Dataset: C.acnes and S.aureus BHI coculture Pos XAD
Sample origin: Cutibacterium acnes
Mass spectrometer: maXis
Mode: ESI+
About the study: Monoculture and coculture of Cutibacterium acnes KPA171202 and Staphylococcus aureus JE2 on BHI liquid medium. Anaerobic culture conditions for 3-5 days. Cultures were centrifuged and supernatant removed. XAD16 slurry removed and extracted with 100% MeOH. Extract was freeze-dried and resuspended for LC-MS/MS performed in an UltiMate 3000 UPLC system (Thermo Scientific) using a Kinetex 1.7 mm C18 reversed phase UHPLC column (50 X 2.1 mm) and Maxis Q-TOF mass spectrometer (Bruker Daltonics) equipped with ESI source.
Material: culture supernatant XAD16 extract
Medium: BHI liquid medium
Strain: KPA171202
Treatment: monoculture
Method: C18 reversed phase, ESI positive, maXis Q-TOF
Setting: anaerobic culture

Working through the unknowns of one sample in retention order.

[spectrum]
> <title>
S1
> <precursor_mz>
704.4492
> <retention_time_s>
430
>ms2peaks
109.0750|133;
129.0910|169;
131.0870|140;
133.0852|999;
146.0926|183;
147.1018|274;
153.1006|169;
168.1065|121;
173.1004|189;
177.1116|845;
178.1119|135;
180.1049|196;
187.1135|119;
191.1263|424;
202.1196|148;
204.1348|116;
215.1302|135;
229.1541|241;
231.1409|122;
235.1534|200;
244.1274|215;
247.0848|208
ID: Fragments with one fitting formula: 133.0852 C6H13O3+, 129.0910 C7H13O2+. Possible markers: 133.0852 (polyethylene glycol unit). No formula scored well. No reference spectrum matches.

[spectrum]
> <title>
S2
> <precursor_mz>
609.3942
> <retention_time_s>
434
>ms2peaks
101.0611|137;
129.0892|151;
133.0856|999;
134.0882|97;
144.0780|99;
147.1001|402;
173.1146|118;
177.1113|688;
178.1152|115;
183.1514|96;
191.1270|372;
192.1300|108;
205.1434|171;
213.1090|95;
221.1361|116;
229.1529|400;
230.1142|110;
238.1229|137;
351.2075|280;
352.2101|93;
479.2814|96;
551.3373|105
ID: Fragments with one fitting formula: 133.0856 C6H13O3+. Possible markers: 133.0856 (polyethylene glycol unit). No formula scored well. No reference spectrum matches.

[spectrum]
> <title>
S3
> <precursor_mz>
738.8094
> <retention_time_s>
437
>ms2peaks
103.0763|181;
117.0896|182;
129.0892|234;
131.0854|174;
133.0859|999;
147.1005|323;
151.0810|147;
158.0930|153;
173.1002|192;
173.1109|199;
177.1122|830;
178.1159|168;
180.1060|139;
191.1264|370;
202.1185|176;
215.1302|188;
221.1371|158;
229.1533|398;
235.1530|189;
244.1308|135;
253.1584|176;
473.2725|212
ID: Fragments with one fitting formula: 133.0859 C6H13O3+, 131.0854 C10H11+. Possible markers: 133.0859 (polyethylene glycol unit). No formula scored well. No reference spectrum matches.

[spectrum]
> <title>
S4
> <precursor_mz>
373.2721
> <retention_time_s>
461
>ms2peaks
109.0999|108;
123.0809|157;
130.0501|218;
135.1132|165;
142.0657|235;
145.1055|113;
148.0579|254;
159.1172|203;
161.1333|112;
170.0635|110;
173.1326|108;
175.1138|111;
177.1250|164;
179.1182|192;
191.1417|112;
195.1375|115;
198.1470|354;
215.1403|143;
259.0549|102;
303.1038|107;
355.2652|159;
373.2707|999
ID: Tentative composition C24H37O3+. Some main peaks are unassigned, so the spectrum may be mixed.

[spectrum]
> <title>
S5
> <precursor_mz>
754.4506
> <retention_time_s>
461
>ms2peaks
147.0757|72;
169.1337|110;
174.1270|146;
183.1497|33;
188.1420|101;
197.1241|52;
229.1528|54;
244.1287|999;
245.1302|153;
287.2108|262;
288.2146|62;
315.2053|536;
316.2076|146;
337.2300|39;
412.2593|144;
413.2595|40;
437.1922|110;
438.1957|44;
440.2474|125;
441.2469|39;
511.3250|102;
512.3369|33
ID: Fragments with one fitting formula: 174.1270 C12H16N+, 147.0757 C5H11N2O3+. No formula scored well. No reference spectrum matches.

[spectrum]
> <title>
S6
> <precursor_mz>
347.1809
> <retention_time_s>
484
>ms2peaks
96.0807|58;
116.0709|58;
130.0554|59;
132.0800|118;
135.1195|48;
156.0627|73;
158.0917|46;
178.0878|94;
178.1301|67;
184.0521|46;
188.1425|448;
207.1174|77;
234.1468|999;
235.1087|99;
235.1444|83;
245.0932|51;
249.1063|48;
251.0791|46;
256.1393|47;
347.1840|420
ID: Tentative composition C18H28NaO5+. Another ion of the same compound would help confirm this.

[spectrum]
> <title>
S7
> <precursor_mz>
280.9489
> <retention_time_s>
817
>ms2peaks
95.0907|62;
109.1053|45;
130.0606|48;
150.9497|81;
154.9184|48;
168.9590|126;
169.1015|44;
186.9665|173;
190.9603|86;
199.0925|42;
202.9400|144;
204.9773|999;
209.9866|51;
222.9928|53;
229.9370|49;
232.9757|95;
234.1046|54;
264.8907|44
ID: Reads as inorganic or metal-containing ion. Estimated probability 0.80.
